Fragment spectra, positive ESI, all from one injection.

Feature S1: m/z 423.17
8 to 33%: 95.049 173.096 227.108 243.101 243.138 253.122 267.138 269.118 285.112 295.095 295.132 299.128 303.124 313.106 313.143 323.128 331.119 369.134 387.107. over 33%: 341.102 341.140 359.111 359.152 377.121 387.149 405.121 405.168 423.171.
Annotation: Likely metal adduct ion. (p = 0.84). Retention 231 s.

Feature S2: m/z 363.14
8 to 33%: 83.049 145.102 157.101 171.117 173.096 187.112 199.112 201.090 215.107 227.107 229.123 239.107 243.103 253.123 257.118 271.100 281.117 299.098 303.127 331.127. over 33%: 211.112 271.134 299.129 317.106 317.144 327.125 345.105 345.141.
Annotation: By mass alone: 171.117 C13H15+, 83.049 C5H7O+. Retention 218 s.

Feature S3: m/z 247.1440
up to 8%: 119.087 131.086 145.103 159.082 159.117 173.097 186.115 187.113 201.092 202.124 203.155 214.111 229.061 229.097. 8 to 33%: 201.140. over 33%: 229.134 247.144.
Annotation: No annotation. Retention 212 s.

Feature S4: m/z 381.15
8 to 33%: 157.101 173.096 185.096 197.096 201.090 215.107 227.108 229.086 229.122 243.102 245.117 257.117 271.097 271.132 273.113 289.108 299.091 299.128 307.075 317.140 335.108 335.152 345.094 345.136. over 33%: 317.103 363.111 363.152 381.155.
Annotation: Likely calcium adduct ion: CaC14H31NO6S+. (p = 0.67). Retention 211 s.

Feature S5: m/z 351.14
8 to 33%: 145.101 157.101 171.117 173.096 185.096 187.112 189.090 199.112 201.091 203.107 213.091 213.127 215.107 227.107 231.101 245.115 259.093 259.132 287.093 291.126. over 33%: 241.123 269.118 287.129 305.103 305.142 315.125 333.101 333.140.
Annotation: By mass alone: 171.117 C13H15+. Retention 221 s.

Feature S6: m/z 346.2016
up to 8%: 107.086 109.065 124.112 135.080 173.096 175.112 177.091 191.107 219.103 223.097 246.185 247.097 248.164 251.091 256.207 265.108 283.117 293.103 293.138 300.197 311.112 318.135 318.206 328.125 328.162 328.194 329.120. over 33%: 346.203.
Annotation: By mass alone: 135.080 C9H11O+, 124.112 C8H14N+, 107.086 C8H11+. Retention 220 s.

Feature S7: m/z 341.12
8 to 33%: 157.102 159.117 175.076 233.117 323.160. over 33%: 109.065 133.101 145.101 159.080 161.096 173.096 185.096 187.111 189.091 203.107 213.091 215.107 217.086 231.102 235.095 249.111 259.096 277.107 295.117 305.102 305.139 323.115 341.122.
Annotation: Likely calcium adduct ion: CaC14H25N2O3S+. (p = 0.59). Retention 222 s.

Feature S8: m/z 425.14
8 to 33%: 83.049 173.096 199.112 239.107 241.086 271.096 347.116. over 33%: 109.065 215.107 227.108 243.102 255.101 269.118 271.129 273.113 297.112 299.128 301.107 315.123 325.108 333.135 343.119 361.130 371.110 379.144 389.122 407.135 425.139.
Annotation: Likely calcium adduct ion: CaC15H31NO8S+. (p = 0.70). Retention 215 s.

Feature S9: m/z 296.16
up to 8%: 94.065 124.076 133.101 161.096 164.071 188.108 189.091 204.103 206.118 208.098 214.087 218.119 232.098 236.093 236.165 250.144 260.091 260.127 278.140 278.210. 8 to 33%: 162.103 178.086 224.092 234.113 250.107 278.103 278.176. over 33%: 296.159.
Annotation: By mass alone: 162.103 C9H12N3+, 124.076 C7H10NO+, 94.065 C6H8N+. Retention 213 s.

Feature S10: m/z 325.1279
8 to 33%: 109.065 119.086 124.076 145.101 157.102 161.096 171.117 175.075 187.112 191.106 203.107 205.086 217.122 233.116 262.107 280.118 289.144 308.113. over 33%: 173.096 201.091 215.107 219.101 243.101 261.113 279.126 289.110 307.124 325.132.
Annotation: By mass alone: 124.076 C7H10NO+, 119.086 C9H11+, 109.065 C7H9O+. Retention 227 s.

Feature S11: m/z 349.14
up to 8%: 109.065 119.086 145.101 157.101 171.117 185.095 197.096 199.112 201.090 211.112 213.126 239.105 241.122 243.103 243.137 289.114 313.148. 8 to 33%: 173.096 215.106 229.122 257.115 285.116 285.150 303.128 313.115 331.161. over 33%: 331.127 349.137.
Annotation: By mass alone: 171.117 C13H15+, 119.086 C9H11+, 109.065 C7H9O+. Retention 223 s.

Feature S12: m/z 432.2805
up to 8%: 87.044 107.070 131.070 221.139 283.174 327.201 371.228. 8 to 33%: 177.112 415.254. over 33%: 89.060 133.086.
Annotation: By mass alone: 89.060 C4H9O2+, 87.044 C4H7O2+. Often a marker: 89.060 (polyethylene glycol unit); isomers are possible. Retention 227 s.

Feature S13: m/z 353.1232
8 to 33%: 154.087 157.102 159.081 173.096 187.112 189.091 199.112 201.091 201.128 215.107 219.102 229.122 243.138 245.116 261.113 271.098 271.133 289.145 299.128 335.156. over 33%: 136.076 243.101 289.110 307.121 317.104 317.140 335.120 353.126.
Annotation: By mass alone: 154.087 C8H12NO2+, 136.076 C8H10NO+. Often a marker: 136.076 (tyrosine immonium); isomers are possible. Retention 222 s.

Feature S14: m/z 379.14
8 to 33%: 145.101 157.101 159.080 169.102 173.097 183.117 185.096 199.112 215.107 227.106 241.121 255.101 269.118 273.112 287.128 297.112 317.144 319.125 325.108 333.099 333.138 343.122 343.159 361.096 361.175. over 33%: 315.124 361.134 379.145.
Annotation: By mass alone: 169.102 C13H13+. Retention 212 s.

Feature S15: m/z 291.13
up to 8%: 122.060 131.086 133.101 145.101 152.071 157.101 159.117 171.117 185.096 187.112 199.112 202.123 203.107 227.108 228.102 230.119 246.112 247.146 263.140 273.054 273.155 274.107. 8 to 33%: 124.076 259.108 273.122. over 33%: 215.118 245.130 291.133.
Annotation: By mass alone: 131.086 C10H11+, 124.076 C7H10NO+, 122.060 C7H8NO+. Retention 232 s.

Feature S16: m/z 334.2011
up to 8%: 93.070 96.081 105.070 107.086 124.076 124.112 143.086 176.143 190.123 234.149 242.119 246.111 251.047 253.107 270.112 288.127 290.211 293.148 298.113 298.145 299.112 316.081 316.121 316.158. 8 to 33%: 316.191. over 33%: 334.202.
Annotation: By mass alone: 124.112 C8H14N+, 124.076 C7H10NO+, 96.081 C6H10N+. Retention 231 s.

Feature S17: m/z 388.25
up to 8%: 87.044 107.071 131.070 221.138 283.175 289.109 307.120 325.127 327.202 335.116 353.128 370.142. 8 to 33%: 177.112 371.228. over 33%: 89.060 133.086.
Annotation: By mass alone: 89.060 C4H9O2+. Often a marker: 89.060 (polyethylene glycol unit); isomers are possible. Retention 211 s.

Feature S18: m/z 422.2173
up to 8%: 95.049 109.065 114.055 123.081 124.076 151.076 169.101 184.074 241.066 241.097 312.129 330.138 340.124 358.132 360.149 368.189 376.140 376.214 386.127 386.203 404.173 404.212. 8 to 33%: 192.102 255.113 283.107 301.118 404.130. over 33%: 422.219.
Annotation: By mass alone: 114.055 C5H8NO2+, 109.065 C7H9O+, 95.049 C6H7O+. Retention 223 s.

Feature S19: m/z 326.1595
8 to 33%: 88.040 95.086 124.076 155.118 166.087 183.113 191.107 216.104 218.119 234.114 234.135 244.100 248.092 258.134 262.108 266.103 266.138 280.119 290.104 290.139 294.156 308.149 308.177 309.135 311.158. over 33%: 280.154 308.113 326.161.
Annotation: By mass alone: 166.087 C9H12NO2+, 95.086 C7H11+, 88.040 C3H6NO2+. Retention 214 s.

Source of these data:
Source given for the study: environmental samples
Instrument: Q Exactive
This injection: material: seawater dissolved organic matter; method: C18 reverse phase, positive ESI, Q Exactive; latitude and longitude as deposited: 34.85 N, 121.52 W; extract: PPL solid-phase extraction, methanol elution
Project: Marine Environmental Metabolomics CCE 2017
